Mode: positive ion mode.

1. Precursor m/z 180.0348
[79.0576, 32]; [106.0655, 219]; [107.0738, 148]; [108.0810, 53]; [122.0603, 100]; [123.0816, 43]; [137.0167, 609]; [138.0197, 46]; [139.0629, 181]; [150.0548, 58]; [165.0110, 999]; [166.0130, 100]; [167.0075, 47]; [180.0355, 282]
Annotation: By mass alone: 106.0655 C7H8N+. tR 3.2 min.

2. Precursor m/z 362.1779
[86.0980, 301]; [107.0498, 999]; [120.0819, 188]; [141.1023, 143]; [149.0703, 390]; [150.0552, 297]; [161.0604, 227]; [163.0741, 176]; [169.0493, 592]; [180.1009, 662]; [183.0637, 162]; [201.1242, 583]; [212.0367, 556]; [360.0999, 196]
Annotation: By mass alone: 141.1023 C7H13N2O+, 107.0498 C7H7O+. tR 3.1 min.

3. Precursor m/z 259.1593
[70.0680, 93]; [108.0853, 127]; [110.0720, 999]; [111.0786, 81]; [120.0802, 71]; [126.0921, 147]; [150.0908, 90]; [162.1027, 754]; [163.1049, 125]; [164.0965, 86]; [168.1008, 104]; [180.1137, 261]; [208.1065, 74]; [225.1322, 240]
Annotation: By mass alone: 126.0921 C7H12NO+. tR 3.6 min.

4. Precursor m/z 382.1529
[109.1028, 44]; [119.0826, 41]; [123.0794, 70]; [182.0495, 999] C6H8N5S+; [183.0519, 114]; [194.0497, 262] C7H8N5S+; [195.0543, 63]; [250.1117, 944] C11H16N5S+ (*n1cnc2c(NCC=C(C)C)nc(SC)nc21); [251.1158, 66]; [252.1189, 34]; [343.1567, 38]; [382.1545, 79] C16H24N5O4S+ (precursor)
Annotation: Likely CSc1nc(NCC=C(C)C)c2ncn(C3OC(CO)C(O)C3O)c2n1 (C16H23N5O4S, [M+H]+). Likely class: Purine nucleosides. Confidence 0.74. tR 4.6 min.
Candidates for C16H23N5O4S [M+H]+, with the chance of each: CSc1nc(NCC=C(C)C)c2ncn(C3OC(CO)C(O)C3O)c2n1 (74%); none of these (26%)

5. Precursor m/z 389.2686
[133.1021, 307] C10H13+; [157.1021, 264] C12H13+; [185.1337, 206]; [197.1328, 250] C15H17+; [209.1316, 240] C16H17+; [227.1439, 285] C16H19O+; [243.1390, 206] C16H19O2+; [245.1539, 303] C16H21O2+; [271.1689, 214] C18H23O2+; [317.2268, 234] C24H29+ (H8O4 lost); [335.2357, 999] C24H31O+ (3 H2O lost); [336.2404, 220]; [353.2458, 901]; [371.2591, 285] C24H35O3+ (H2O lost)
Annotation: Tentatively 7-Ketodeoxycholic acid, CC(CCC(=O)O)C1CCC2C3C(=O)CC4CC(O)CCC4(C)C3CC(O)C12C (C24H38O5, [M+H-H2O]+). Likely class: Steroids and steroid derivatives. Confidence 0.65. tR 4.9 min.
Candidates, with the chance of each: 7-Ketodeoxycholic acid, CC(CCC(=O)O)C1CCC2C3C(=O)CC4CC(O)CCC4(C)C3CC(O)C12C as [M+H-H2O]+ (65%); 3,12-Diketocholanic acid, CC(CCC(=O)O)C1CCC2C3CCC4CC(=O)CCC4(C)C3CC(=O)C12C as [M+H]+ (8%); none of these (27%)

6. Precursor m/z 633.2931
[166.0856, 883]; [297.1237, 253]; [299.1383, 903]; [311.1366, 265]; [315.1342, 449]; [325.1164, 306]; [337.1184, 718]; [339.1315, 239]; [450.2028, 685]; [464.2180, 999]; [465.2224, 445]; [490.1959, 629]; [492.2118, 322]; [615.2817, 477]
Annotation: Neutral losses: H2O to 615.2817. tR 4.3 min.

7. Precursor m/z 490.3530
[135.0805, 356] C9H11O+; [147.0810, 112] C10H11O+; [147.1173, 60] C11H15+; [149.0959, 176] C10H13O+; [161.1323, 311] C12H17+; [255.2098, 300] C19H27+; [256.2141, 64]; [273.2199, 999]; [274.2242, 238]; [383.2945, 105] C26H39O2+; [412.3206, 350] C27H42NO2+ (C2H6O3 lost); [413.3242, 120]; [443.3152, 207] C28H43O4+ (CH5NO lost); [444.3206, 62]
Annotation: Ion C29H48NO5+, likely [M+H]+ of C29H47NO5; structure open. Likely class: Steroids and steroid derivatives. Confidence 0.95. tR 4.5 min.
Candidates for C29H47NO5 [M+H]+, with the chance of each: CC(=O)OC1CC(CO)CNC12OC1CC3C4CCC5CC(O)CCC5(C)C4CCC3(C)C1C2C (in silico) (10%); none of these (90%)

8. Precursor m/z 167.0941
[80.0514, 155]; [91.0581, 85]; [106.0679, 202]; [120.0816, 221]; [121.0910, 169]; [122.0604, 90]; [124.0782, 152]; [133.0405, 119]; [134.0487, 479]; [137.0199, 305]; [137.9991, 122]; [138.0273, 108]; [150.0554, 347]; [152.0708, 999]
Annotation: By mass alone: 152.0708 C8H10NO2+, 122.0604 C7H8NO+, 120.0816 C8H10N+. tR 2.8 min.

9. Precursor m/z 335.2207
[95.0870, 257]; [107.0868, 335]; [109.1022, 284] C8H13+; [121.1014, 421] C9H13+; [133.1004, 285] C10H13+; [135.1160, 248] C10H15+; [145.1021, 401] C11H13+; [147.1157, 341]; [149.0602, 283] C9H9O2+; [173.1321, 280] C13H17+; [229.1950, 269] C17H25+; [253.1940, 633] C19H25+ (CH6O4 lost); [271.2061, 999] C19H27O+ (CH2O2 + H2O lost); [299.1980, 403]
Annotation: Ion C20H31O4+, likely [M+H]+ of C20H30O4; structure open. A better scan would help confirm this. Confidence 0.89. tR 4.4 min.
Candidates for C20H30O4 [M+H]+, with the chance of each: Agathic acid, C=C1CCC2C(C)(C(=O)O)CCCC2(C)C1CCC(C)=CC(=O)O (16%); C=CC1(C)CC(O)C2(CCC3C(C)(C(=O)O)CCCC3(C)C2=O)C1 (10%); CC1(C(=O)O)CCCC2(C)C3CCC4CC3(CCC12)CC4C(=O)O (6%); none of these (68%)

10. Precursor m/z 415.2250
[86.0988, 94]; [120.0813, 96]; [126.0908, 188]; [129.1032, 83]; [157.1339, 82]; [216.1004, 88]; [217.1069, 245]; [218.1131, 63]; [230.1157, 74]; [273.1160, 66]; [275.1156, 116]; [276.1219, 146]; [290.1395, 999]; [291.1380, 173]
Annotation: By mass alone: 157.1339 C8H17N2O+, 129.1032 C6H13N2O+, 120.0813 C8H10N+. tR 3.3 min.

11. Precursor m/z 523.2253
[107.0501, 352] C7H7O+; [120.0814, 56] C8H10N+; [123.0412, 69]; [180.1025, 156] C10H14NO2+; [188.0723, 124]; [195.0892, 77]; [236.1063, 282] C16H14NO+; [237.1091, 70]; [252.0978, 63]; [294.1119, 999] C18H16NO3+; [295.1140, 210]; [311.1448, 70] C23H19O+; [400.1536, 249] C25H22NO4+; [401.1595, 84]
Annotation: Best ion formula, uncertain: C32H31N2O5+. Confidence 0.69. tR 4.2 min.

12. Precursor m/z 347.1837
[86.0980, 53]; [105.0709, 60] C8H9+; [123.0442, 54] C7H7O2+; [137.0583, 119]; [147.0439, 999] C9H7O2+; [147.0805, 56] C10H11O+; [148.0467, 112]; [149.0629, 51]; [161.0588, 205]; [180.1011, 55]; [213.0889, 52]; [237.1250, 70]; [255.1326, 52]; [347.1852, 350] C20H27O5+ (precursor)
Annotation: Ion C20H27O5+, likely [M+H]+ of C20H26O5; structure open. A better scan would help confirm this. Confidence 0.74. tR 3.6 min.

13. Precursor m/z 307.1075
[115.0552, 21]; [142.0652, 37]; [146.0590, 46]; [188.0709, 22]; [233.1079, 21]; [261.1016, 999] C17H13N2O+ (CH2O2 lost); [262.1048, 182]; [307.1075, 256] C18H15N2O3+ (precursor)
Annotation: Ion C18H15N2O3+, likely [M+H]+ of C18H14N2O3; structure open. A better scan would help confirm this. Confidence 0.80. tR 3.4 min.

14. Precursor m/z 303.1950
[91.0572, 141]; [117.0705, 411] C9H9+; [131.0854, 225] C10H11+; [143.0860, 470] C11H11+; [157.1009, 191] C12H13+; [159.1169, 240] C12H15+; [180.1010, 999]; [183.1168, 226] C14H15+; [197.1321, 142] C15H17+; [199.1473, 459] C15H19+; [211.1476, 152] C16H19+ (C3H8O3 lost); [229.1907, 139]; [239.1785, 391] C18H23+ (CH2O2 + H2O lost); [257.1905, 419] C18H25O+ (CH2O2 lost)
Annotation: Composition C19H27O3+; not identified further. Confidence 1.00. tR 4.3 min.

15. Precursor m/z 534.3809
[165.0904, 64] C10H13O2+; [178.1223, 61] C11H16NO+; [299.2359, 255] C21H31O+; [300.2402, 67]; [317.2476, 159] C21H33O2+; [427.3208, 282] C28H43O3+; [428.3247, 65]; [456.3467, 318] C29H46NO3+ (C2H6O3 lost); [457.3498, 117]; [474.3588, 999] C29H48NO4+ (C2H4O2 lost); [475.3633, 288]; [476.3639, 67]; [516.3698, 156] C31H50NO5+ (H2O lost); [534.3787, 554] C31H52NO6+ (precursor)
Annotation: Ion C31H52NO6+, likely [M+H]+ of C31H51NO6; structure open. Confidence 0.73. tR 4.7 min.

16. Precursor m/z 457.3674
[107.0866, 149] C8H11+; [119.0864, 120] C9H11+; [121.1007, 248] C9H13+; [123.1174, 169] C9H15+; [135.1173, 171] C10H15+; [137.0579, 122]; [149.1320, 143] C11H17+; [179.1446, 221]; [287.2335, 145]; [305.2464, 999] C20H33O2+; [306.2509, 242]; [415.2796, 368]; [416.2889, 131]; [432.1830, 311]
Annotation: Best ion formula, uncertain: C30H49O3+. A better scan would help confirm this. Confidence 0.83. tR 6.0 min.

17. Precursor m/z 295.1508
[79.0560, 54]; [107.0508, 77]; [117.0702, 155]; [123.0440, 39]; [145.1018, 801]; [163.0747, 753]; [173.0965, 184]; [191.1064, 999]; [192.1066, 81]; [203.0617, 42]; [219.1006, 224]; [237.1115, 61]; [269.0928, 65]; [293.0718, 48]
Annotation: By mass alone: 145.1018 C11H13+, 117.0702 C9H9+. tR 4.1 min.

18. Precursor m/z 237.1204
[84.0842, 52]; [93.0705, 53] C7H9+; [103.0552, 140] C8H7+; [120.0810, 999] C8H10N+; [121.0829, 125]; [123.0838, 89]; [128.0666, 51]; [134.0966, 53] C9H12N+; [136.0777, 60]; [148.1120, 64] C10H14N+ (H4NNaO3 lost); [164.0714, 75] C9H10NO2+ (CH8NNaO lost); [176.0739, 51]; [192.0603, 72]; [192.0996, 104] C9H15NNaO2+ (CH3NO lost)
Annotation: Tentatively Valylproline, CC(C)C(N)C(=O)N1CCCC1C(=O)O or a related isomer (C10H18N2O3, [M+Na]+). This ion alone may not settle the call. Confidence 0.59. tR 0.8 min.

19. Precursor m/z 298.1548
[120.0812, 58] C8H10N+; [136.0770, 46]; [147.0545, 30] C8H7N2O+; [150.0909, 91] C9H12NO+; [151.0973, 30]; [161.0699, 24]; [240.1140, 112] C14H14N3O+ (C3H6O lost); [266.1277, 57] C16H16N3O+ (CH4O lost); [268.1079, 681] C15H14N3O2+ (C2H6 lost); [269.1104, 78]; [282.1200, 57]; [283.1312, 530] C16H17N3O2+•; [284.1333, 54]; [298.1548, 999] C17H20N3O2+ (precursor)
Annotation: Tentatively COc1ccc2nc(Cc3ncc(C)c(OC)c3C)[nH]c2c1 (C17H19N3O2, [M+H]+). Confidence 0.52. tR 3.4 min.
Candidates for C17H19N3O2 [M+H]+, with the chance of each: COc1ccc2nc(Cc3ncc(C)c(OC)c3C)[nH]c2c1 (52%); C=C1C(C)=C(OC)C(C)=CN1c1nc2ccc(OC)cc2[nH]1 (16%); COc1ccc2c(c1)=NC(C)(c1ncc(C)c(OC)c1C)N=2 (4%); none of these (28%)

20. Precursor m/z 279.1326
[70.0685, 47]; [91.0561, 266]; [103.0554, 53]; [116.0719, 261]; [119.0491, 185] C8H7O+; [120.0823, 59]; [132.1028, 49] C6H14NO2+; [136.0757, 999] C8H10NO+; [137.0800, 80]; [149.0240, 60] C8H5O3+; [152.0702, 41] C8H10NO2+; [175.0859, 61] C10H11N2O+; [185.1074, 43] C12H13N2+ (C2H6O4 lost); [203.0239, 46]
Annotation: Best ion formula, uncertain: C14H19N2O4+. Likely class: Carboxylic acids and derivatives. A better scan would help confirm this. Confidence 0.72. tR 0.9 min.

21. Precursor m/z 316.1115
[120.0815, 414] C8H10N+; [132.0806, 99] C9H10N+; [135.0547, 389] C7H7N2O+ (*c1nc2ccc(O)cc2[nH]1); [136.0759, 184] C8H10NO+ (*c1ncc(C)c(OC)c1C); [144.0797, 81]; [149.0593, 312] C9H9O2+; [150.0919, 471] C9H12NO+ (*Cc1ncc(C)c(OC)c1C); [151.0979, 119]; [159.0915, 200] C10H11N2+; [182.0628, 999] C9H12NOS+ (*SCc1ncc(C)c(OC)c1C); [183.0659, 100]; [188.0699, 129] C11H10NO2+; [283.1315, 130] C16H17N3O2+•; [316.1132, 117] C16H18N3O2S+ (precursor)
Annotation: Likely 5-O-Desmethyl Omeprazole Sulfide, COc1c(C)cnc(CSc2nc3ccc(O)cc3[nH]2)c1C (C16H17N3O2S, [M+H]+). Likely class: Benzimidazoles. Confidence 0.74. tR 3.2 min.
Candidates for C16H17N3O2S [M+H]+, with the chance of each: 5-O-Desmethyl Omeprazole Sulfide, COc1c(C)cnc(CSc2nc3ccc(O)cc3[nH]2)c1C (74%); none of these (26%)

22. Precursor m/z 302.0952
[86.0984, 105]; [108.0811, 86] C7H10N+; [116.0732, 68]; [117.0732, 51]; [130.0863, 81]; [135.0557, 531] C7H7N2O+; [136.0757, 824] C8H10NO+; [137.0828, 531] C8H11NO+•; [140.0505, 52] C10H6N+; [154.0848, 75]; [168.0475, 999] C8H10NOS+; [169.0484, 91]; [269.1145, 275]; [302.0959, 98] C15H16N3O2S+ (precursor)
Annotation: Tentatively Cc1c[nH]c(CSc2nc3ccc(O)cc3[nH]2)c(C)c1=O (C15H15N3O2S, [M+H]+). Likely class: Benzimidazoles. Confidence 0.56. tR 2.3 min.
Candidates for C15H15N3O2S [M+H]+, with the chance of each: Cc1c[nH]c(CSc2nc3ccc(O)cc3[nH]2)c(C)c1=O (56%); COc1ccnc(CSc2nc3c(O)cccc3[nH]2)c1C (in silico) (4%); none of these (40%)

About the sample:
Source: Homo sapiens
Mass spectrometer: maXis
Preparation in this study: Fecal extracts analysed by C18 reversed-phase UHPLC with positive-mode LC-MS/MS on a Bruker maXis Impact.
Study design: Human fecal samples were collected at baseline and after ketone supplementation added to a ketogenic diet. The untargeted metabolomics design compares the same participants before and after supplementation.
Method: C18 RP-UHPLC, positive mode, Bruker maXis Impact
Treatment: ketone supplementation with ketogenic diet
Material: feces
Time: post supplementation
Study: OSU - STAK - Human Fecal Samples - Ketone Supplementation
Keywords: fecal, ketone, human
